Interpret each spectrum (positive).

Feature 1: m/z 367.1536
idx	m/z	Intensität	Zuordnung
1	53.037	667
2	57.069	517	C4H9+
3	67.054	1000	C5H7+
4	69.069	939	C5H9+
5	69.098	148
6	85.064	698	C5H9O+
7	95.086	935	C7H11+
8	97.941	298
9	105.069	780	C8H9+
10	105.087	137
11	124.153	120
12	136.036	269
13	199.042	646
14	319.194	426
Assignment: Tentative composition C20H24NaO5+. A better scan would help confirm this. (p = 0.72). Elutes at 2.0 min.

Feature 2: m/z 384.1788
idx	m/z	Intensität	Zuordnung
1	188.032	202	C8H7NNaO3+
2	204.039	111	C9H9NaO4+•
3	247.045	1000
4	248.052	69	C10H11NNaO5+
5	341.172	58	C19H26NaO4+ (loss of HNCO)
6	384.177	187	C20H27NNaO5+ (precursor)
Assignment: Likely formula C20H27NO5 ([M+Na]+, ion C20H27NNaO5+). (p = 0.73). Elutes at 2.0 min.

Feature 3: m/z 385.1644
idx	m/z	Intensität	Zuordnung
1	297.182	113
2	341.172	1000	C19H26NaO4+ (loss of CO2)
3	342.176	40
4	385.162	110	C20H26NaO6+ (precursor)
Assignment: Tentative composition C20H26NaO6+. A better scan would help confirm this. (p = 0.79). Elutes at 1.9 min.

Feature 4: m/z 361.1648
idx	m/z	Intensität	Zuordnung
1	69.069	324	C5H9+
2	135.117	1000	C10H15+
3	197.131	302	C15H17+
4	209.045	467	C10H9O5+
5	211.146	919	C16H19+
6	213.162	402	C16H21+
7	237.127	562	C17H17O+
8	241.123	386	C16H17O2+
9	241.160	313	C17H21O+
10	255.138	941	C17H19O2+
11	283.133	835	C18H19O3+ (loss of C2H6O3)
12	301.141	249	C18H21O4+ (loss of C2H4O2)
13	315.159	404	C19H23O4+ (loss of CH2O2)
14	361.164	523	C20H25O6+ (precursor)
Assignment: Likely formula C20H24O6 ([M+H]+, ion C20H25O6+). (p = 0.84). Elutes at 2.0 min.
Ranked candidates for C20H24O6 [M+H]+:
  C=C1CC23CC1(O)CCC2C12CCC(=O)C(C)(C(=O)O1)C2C3C(=O)OC, p=7%
  C=C1CC23CC1(O)CCC2C12CC4OC4C(C)(C(=O)O1)C2C3C(=O)OC, p=5%
  C=C1CC23CC1(O)CCC2C12CC=CC(CO)(C(=O)O1)C2C3C(=O)OC, p=4%
  none of these, p=84%

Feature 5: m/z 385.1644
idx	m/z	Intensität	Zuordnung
1	131.050	82	C9H7O+
2	145.026	358	C7H6NaO2+
3	146.027	45
4	161.038	76
5	175.034	70
6	188.032	1000	C7H8O6+•
7	189.035	888
8	204.039	101	C9H9NaO4+•
9	205.045	138	C9H10NaO4+
10	215.015	50
11	215.116	54
12	247.048	84
13	248.048	83
14	339.062	50
Assignment: Tentative composition C20H26NaO6+. A better scan would help confirm this. (p = 0.61). Elutes at 2.0 min.

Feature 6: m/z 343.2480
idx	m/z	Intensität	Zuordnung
1	57.070	195	C4H9+
2	67.054	151	C5H7+
3	69.069	119	C5H9+
4	81.069	276	C6H9+
5	83.085	127	C6H11+
6	93.069	145	C7H9+
7	95.085	149	C7H11+
8	97.101	115	C7H13+
9	109.101	146	C8H13+
10	135.116	168	C10H15+
11	149.133	171	C11H17+
12	153.128	155	C10H17O+
13	193.050	1000
14	284.266	211
Assignment: Likely formula C19H34O5 ([M+H]+, ion C19H35O5+). (p = 0.80). Elutes at 2.1 min.

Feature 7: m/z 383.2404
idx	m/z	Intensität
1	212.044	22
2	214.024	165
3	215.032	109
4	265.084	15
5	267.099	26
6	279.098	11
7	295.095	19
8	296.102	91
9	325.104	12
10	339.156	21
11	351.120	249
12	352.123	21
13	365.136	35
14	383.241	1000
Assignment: The ion is C19H36NaO6+. Another ion of the same compound would help confirm this. Elutes at 2.1 min.

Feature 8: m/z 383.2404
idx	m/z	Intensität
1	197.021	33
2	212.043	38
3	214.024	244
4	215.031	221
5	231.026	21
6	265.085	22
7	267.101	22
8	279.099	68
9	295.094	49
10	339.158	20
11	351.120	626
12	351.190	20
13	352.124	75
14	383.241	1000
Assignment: The ion is C19H36NaO6+. Another ion of the same compound would help confirm this. Some main peaks are unassigned, so the spectrum may be mixed. Elutes at 2.1 min.

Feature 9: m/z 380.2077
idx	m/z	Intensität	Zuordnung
1	143.085	87	C11H11+
2	145.101	257	C11H13+
3	155.085	109	C12H11+
4	157.100	108	C12H13+
5	169.101	204	C13H13+
6	181.101	65	C14H13+
7	182.108	342	C14H14+•
8	183.117	116	C14H15+
9	196.124	251	C15H16+•
10	197.097	76	C14H13O+
11	197.132	729	C15H17+
12	211.148	1000	C16H19+
13	217.085	191	C13H13O3+
14	239.143	214	C17H19O+
Assignment: Tentative composition C20H30NO6+. (p = 0.56). Elutes at 2.0 min.

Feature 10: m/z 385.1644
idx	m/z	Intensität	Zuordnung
1	54.909	86
2	57.070	531	C4H9+
3	139.057	38
4	159.053	315
5	198.049	355
6	198.078	52
7	224.781	55
8	262.252	45
9	297.185	224
10	339.352	182
11	341.171	1000	C19H26NaO4+ (loss of CO2)
12	341.253	40
13	341.783	183
14	349.666	30
Assignment: Tentative composition C20H26NaO6+. A better scan would help confirm this. (p = 0.80). Elutes at 1.9 min.

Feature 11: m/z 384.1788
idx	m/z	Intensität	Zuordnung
1	188.031	22	C8H7NNaO3+
2	204.038	20
3	247.045	308
4	247.121	10
5	248.052	36	C10H11NNaO5+
6	341.173	19	C19H26NaO4+ (loss of HNCO)
7	384.178	1000	C20H27NNaO5+ (precursor)
Assignment: Likely formula C20H27NO5 ([M+Na]+, ion C20H27NNaO5+). (p = 0.73). Elutes at 2.0 min.

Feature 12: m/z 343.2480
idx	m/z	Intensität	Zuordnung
1	41.038	384	C3H5+
2	43.054	444	C3H7+
3	55.054	1000	C4H7+
4	57.034	450	C3H5O+
5	57.070	311	C4H9+
6	67.054	809	C5H7+
7	69.069	622	C5H9+
8	79.054	370	C6H7+
9	81.070	534	C6H9+
10	93.069	525	C7H9+
11	133.027	918	C8H5O2+
12	137.060	300	C8H9O2+
13	178.026	664
14	193.049	757
Assignment: Tentative composition C19H35O5+. Another ion of the same compound would help confirm this. (p = 0.86). Elutes at 2.1 min.

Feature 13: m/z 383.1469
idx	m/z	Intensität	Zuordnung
1	43.053	49	C3H7+
2	93.070	64	C7H9+
3	95.049	35	C6H7O+
4	107.085	79	C8H11+
5	161.059	35	C10H9O2+
6	231.030	41	C12H7O5+
7	247.042	115
8	248.031	89	C12H8O6+•
9	248.081	52
10	259.168	40
11	291.103	145
12	339.154	125	C19H24NaO4+ (loss of CO2)
13	351.120	164	C19H20NaO5+ (loss of CH4O)
14	383.146	1000	C20H24NaO6+ (precursor)
Assignment: Tentative composition C20H24NaO6+. (p = 0.82). Elutes at 2.0 min.

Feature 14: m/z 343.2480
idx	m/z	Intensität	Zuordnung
1	81.070	43	C6H9+
2	91.054	47	C7H7+
3	93.070	420	C7H9+
4	109.101	47	C8H13+
5	151.112	104	C10H15O+
6	193.050	551
7	205.049	47
8	205.195	118	C15H25+
9	223.206	87	C15H27O+
10	251.201	51	C16H27O2+ (loss of C3H8O3)
11	269.211	384	C16H29O3+ (loss of C3H6O2)
12	285.113	81
13	325.238	77	C19H33O4+ (loss of H2O)
14	343.249	1000	C19H35O5+ (precursor)
Assignment: The ion is C19H35O5+. A better scan would help confirm this. (p = 0.91). Elutes at 2.1 min.
Ranked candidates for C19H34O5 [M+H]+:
  2-(hydroxymethyl)-1,4-dioxacycloicosane-5,20-dione, O=C1CCCCCCCCCCCCCCC(=O)OC(CO)CO1, p=25%
  16-(oxiran-2-ylmethoxy)-16-oxohexadecanoic acid, O=C(O)CCCCCCCCCCCCCCC(=O)OCC1CO1, p=4%
  2-[4-(oxiran-2-ylmethoxy)-4-oxobutyl]dodecanoic acid, CCCCCCCCCCC(CCCC(=O)OCC1CO1)C(=O)O, p=4%
  none of these, p=67%

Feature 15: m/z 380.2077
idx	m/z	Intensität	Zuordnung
1	143.085	74	C11H11+
2	145.101	132	C11H13+
3	155.086	77	C12H11+
4	157.101	124	C12H13+
5	169.101	240	C13H13+
6	171.116	56	C13H15+
7	181.101	105	C14H13+
8	182.109	330	C14H14+•
9	183.116	148	C14H15+
10	196.124	207	C15H16+•
11	197.132	633	C15H17+
12	211.148	1000	C16H19+
13	217.086	74	C13H13O3+
14	239.143	131	C17H19O+
Assignment: Tentative composition C20H30NO6+. (p = 0.56). Elutes at 1.9 min.

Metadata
Source: Thapsia garganica
Preparation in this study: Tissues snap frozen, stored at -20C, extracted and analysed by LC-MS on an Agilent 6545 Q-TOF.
Data set: Thapsia Chemical Defense
Tags: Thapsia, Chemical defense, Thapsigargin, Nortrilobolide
